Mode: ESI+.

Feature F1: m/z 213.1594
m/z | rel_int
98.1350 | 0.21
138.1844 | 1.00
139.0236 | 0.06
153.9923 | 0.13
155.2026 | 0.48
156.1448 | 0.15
Composition C11H21N2O2+; not identified further. A better scan would help confirm this. Much of the strong signal is not assigned to this ion. It comes off at 85.0 min.

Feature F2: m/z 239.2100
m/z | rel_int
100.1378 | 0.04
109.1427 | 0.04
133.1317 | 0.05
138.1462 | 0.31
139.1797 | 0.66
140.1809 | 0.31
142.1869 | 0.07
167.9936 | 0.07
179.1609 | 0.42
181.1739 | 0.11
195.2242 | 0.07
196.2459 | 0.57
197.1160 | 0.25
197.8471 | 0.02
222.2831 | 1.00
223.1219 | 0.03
Composition C14H27N2O+; not identified further. A better scan would help confirm this. Much of the strong signal is not assigned to this ion. It comes off at 85.0 min.

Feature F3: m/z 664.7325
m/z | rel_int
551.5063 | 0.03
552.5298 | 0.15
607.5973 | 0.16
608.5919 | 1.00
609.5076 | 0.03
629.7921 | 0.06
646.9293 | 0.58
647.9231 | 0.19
Likely inorganic or metal-containing ion. It comes off at 84.7 min.

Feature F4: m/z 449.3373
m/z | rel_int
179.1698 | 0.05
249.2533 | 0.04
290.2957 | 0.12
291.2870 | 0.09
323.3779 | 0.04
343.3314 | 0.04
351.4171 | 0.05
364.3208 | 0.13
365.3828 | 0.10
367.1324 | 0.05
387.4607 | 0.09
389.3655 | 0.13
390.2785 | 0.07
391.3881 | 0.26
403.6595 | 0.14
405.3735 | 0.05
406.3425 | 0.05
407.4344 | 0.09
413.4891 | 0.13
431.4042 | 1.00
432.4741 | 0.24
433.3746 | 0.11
Best ion formula, uncertain: C26H45N2O4+. A better scan would help confirm this. Much of the strong signal is not assigned to this ion. It comes off at 84.8 min.

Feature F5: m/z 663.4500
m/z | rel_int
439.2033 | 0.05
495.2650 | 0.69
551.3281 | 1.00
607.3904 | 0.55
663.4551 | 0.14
[M+H]+ of C42H63O4P, probably Tris(2,4-di-tert-butylphenyl)phosphate, CC(C)(C)c1ccc(OP(=O)(Oc2ccc(C(C)(C)C)cc2C(C)(C)C)Oc2ccc(C(C)(C)C)cc2C(C)(C)C)c(C(C)(C)C)c1. Likely class: Organic phosphoric acids and derivatives. It comes off at 84.8 min.
Chance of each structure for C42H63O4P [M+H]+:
- Tris(2,4-di-tert-butylphenyl)phosphate, CC(C)(C)c1ccc(OP(=O)(Oc2ccc(C(C)(C)C)cc2C(C)(C)C)Oc2ccc(C(C)(C)C)cc2C(C)(C)C)c(C(C)(C)C)c1, p=0.80
- tris(3,5-ditert-butylphenyl) phosphate, CC(C)(C)c1cc(OP(=O)(Oc2cc(C(C)(C)C)cc(C(C)(C)C)c2)Oc2cc(C(C)(C)C)cc(C(C)(C)C)c2)cc(C(C)(C)C)c1, p=0.04
- none of these, p=0.16
Peak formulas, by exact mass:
- 439.2033: C26H32O4P+
- 495.2650: C30H40O4P+
- 551.3281: C34H48O4P+
- 607.3904: C38H56O4P+ (loss of C4H8)
- 663.4551: C42H64O4P+ precursor

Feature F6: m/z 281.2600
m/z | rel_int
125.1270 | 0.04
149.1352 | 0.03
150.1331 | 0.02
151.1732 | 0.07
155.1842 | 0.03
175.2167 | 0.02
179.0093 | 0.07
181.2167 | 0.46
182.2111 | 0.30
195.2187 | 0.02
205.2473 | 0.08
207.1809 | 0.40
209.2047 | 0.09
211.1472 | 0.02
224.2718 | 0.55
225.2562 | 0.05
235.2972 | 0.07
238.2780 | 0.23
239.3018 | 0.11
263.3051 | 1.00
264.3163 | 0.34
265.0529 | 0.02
Best ion formula, uncertain: C17H33N2O+. A better scan would help confirm this. Much of the strong signal is not assigned to this ion. It comes off at 84.6 min.

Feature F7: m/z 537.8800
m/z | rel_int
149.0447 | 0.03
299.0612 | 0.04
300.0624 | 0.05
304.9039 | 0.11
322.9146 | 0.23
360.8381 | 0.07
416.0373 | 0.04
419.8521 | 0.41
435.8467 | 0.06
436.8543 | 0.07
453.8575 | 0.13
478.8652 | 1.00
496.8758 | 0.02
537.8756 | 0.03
Likely inorganic or metal-containing ion. It comes off at 84.8 min.

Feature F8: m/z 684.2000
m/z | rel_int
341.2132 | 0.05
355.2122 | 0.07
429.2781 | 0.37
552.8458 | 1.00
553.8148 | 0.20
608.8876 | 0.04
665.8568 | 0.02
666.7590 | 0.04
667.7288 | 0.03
Likely siloxane background ion. A better scan would help confirm this. It comes off at 84.9 min.

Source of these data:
Source: Homo sapiens
Mass spectrometer: LTQ Orbitrap Velos
Sample: treatment: mock infection; method: lipidomics LC-MS/MS positive mode, HSS T3 column, LTQ Orbitrap Velos; time: 24 h; material: primary human airway epithelial cells
Data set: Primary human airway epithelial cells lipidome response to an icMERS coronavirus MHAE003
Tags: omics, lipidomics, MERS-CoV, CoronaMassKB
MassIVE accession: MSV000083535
